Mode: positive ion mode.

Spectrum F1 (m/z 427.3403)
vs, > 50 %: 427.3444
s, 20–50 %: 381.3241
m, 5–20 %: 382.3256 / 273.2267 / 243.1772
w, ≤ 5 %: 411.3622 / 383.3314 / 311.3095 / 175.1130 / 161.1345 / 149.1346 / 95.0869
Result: Small ions: 149.1346 C11H17+, 95.0869 C7H11+. Retention time: 8.0 min.

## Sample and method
Species: Homo sapiens
Mass spectrometer: maXis
Preparation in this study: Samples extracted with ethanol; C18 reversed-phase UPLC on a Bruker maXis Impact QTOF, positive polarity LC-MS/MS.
Method: C18 RP-UPLC maXis Impact positive mode
Clinical group: healthy late preterm infant
Material: skin swab
Accession: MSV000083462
